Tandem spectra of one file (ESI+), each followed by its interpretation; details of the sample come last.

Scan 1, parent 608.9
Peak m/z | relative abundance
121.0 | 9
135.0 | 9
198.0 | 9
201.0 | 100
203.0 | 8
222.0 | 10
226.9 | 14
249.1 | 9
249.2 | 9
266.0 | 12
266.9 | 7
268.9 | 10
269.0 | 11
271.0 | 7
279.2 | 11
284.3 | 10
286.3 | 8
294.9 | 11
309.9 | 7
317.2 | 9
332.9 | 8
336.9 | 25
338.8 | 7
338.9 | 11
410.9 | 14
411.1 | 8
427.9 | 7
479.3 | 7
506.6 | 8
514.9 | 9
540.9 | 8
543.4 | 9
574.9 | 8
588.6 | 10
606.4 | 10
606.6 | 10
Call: Likely inorganic or metal-containing ion. Estimated probability 0.65. Retention time: 10.2 min.

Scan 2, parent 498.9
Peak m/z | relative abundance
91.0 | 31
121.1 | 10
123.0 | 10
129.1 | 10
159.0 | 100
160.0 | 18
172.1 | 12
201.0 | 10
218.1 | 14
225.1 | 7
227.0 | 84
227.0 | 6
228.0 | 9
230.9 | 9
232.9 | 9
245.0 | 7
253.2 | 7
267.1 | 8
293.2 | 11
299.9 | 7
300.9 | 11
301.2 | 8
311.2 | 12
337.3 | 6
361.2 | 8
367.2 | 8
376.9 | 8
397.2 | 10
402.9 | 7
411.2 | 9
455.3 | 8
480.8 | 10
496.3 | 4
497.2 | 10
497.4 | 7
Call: Likely inorganic or metal-containing ion. A better scan would help confirm this. Estimated probability 0.77. Retention time: 9.7 min.

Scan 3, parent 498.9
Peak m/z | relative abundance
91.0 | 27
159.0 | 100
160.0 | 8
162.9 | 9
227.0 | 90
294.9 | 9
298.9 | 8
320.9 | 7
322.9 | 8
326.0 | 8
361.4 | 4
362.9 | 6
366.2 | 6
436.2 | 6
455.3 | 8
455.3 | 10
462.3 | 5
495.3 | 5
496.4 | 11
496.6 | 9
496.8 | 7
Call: Likely inorganic or metal-containing ion. Estimated probability 0.80. Retention time: 9.7 min.

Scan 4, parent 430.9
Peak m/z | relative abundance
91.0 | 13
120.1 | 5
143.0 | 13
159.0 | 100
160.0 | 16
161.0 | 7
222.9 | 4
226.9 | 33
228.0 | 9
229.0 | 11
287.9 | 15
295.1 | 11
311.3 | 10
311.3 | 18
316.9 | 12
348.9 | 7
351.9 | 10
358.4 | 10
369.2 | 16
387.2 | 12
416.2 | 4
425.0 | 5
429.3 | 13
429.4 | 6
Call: Likely inorganic or metal-containing ion. Estimated probability 0.65. Retention time: 10.0 min.

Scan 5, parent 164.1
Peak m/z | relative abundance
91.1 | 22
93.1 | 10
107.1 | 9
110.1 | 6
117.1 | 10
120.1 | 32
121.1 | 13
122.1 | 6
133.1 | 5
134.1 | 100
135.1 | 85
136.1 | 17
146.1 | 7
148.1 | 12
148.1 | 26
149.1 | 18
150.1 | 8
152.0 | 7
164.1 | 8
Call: Ion C11H18N+, likely [M+H]+ of C11H17N; structure open. Retention time: 10.1 min.

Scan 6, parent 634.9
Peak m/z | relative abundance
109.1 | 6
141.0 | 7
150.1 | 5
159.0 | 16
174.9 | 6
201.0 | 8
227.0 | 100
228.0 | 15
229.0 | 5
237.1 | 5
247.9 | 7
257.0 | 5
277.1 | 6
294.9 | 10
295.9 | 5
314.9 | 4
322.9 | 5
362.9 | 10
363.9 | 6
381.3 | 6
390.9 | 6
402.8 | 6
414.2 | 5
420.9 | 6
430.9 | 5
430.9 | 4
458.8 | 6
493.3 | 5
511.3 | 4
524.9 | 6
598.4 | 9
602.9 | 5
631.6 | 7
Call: Likely inorganic or metal-containing ion. Estimated probability 0.65. Retention time: 9.7 min.

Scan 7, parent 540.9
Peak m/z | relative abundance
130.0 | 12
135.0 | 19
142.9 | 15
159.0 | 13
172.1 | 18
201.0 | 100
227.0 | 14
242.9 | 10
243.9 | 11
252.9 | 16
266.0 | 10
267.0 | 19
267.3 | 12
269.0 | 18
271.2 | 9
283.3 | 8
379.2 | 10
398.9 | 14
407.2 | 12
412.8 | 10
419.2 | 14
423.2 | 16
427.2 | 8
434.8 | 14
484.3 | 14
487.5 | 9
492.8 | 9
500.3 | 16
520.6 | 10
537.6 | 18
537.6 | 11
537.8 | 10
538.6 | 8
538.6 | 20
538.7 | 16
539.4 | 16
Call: Likely inorganic or metal-containing ion. Estimated probability 0.65. Retention time: 9.9 min.

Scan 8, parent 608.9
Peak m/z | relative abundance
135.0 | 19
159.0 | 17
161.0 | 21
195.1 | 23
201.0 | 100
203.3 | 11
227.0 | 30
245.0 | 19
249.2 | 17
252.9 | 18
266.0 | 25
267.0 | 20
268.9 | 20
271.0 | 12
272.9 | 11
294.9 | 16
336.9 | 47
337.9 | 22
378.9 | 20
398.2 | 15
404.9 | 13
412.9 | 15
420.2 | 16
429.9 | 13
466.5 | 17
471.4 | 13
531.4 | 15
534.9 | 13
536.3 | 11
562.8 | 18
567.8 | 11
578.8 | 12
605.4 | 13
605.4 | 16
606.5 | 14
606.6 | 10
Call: Likely inorganic or metal-containing ion. Estimated probability 0.65. Retention time: 9.6 min.

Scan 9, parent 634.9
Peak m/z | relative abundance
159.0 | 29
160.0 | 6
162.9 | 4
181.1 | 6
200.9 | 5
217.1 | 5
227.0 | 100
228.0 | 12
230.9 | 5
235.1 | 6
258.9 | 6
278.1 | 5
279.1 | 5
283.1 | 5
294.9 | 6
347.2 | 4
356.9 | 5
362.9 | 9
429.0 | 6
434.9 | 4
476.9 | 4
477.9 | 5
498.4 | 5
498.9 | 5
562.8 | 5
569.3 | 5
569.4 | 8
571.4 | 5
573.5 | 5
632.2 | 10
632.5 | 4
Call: Likely inorganic or metal-containing ion. A better scan would help confirm this. Estimated probability 0.78. Retention time: 10.2 min.

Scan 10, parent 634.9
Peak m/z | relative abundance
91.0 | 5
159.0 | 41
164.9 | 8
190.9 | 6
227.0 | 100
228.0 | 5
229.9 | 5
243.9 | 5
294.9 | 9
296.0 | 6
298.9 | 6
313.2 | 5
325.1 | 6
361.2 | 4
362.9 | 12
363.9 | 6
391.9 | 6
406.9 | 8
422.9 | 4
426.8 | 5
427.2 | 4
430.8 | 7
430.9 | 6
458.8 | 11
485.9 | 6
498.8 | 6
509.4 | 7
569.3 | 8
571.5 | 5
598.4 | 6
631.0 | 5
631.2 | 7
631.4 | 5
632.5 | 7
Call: Likely inorganic or metal-containing ion. Estimated probability 0.65. Retention time: 9.5 min.

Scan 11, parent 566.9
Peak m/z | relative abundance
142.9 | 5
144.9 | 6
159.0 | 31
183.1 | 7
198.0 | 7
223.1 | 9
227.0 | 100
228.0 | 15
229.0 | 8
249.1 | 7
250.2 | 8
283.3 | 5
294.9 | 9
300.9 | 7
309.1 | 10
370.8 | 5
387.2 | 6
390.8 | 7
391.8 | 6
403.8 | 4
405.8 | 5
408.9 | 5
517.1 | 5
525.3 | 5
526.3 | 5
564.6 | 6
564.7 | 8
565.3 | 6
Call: Likely inorganic or metal-containing ion. Estimated probability 0.65. Retention time: 9.6 min.

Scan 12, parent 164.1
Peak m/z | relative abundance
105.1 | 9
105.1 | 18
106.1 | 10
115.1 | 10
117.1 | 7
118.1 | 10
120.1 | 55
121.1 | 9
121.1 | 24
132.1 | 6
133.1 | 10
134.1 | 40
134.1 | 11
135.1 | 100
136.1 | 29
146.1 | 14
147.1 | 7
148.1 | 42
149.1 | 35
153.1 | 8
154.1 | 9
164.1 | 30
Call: Ion C11H18N+, likely [M+H]+ of C11H17N; structure open. Retention time: 10.0 min.

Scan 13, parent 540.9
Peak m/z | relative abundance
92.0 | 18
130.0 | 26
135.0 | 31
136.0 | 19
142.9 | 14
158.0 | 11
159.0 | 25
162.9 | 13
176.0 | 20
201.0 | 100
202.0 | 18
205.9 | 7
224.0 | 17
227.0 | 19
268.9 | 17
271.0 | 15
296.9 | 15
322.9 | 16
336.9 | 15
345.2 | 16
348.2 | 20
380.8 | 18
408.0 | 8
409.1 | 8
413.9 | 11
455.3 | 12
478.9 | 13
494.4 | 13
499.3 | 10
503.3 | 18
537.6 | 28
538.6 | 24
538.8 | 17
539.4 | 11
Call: Likely inorganic or metal-containing ion. Estimated probability 0.65. Retention time: 9.8 min.

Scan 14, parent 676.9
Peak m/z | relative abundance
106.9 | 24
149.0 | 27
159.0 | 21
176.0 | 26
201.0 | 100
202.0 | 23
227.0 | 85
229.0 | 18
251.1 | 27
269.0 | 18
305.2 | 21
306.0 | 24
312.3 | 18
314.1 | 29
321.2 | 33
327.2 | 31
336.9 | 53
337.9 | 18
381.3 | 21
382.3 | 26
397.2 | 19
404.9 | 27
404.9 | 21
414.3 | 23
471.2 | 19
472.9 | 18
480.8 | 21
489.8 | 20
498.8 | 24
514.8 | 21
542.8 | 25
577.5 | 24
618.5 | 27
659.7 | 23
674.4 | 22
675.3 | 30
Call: Likely inorganic or metal-containing ion. Estimated probability 0.65. Retention time: 9.5 min.

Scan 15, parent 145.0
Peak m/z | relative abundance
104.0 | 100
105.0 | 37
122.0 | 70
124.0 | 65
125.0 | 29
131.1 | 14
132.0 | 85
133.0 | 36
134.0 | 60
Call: Likely inorganic or metal-containing ion. Estimated probability 0.80. Retention time: 9.6 min.

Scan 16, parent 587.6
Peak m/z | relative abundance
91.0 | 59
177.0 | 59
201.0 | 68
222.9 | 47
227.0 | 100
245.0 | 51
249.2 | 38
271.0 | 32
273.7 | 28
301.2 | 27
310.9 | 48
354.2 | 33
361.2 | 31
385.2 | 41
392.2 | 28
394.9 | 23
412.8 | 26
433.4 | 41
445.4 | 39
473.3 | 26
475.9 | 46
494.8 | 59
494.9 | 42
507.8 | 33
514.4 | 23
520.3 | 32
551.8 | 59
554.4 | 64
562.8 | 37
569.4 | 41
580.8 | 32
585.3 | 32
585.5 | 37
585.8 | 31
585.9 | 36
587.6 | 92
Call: Likely inorganic or metal-containing ion. Estimated probability 0.65. Retention time: 10.0 min.
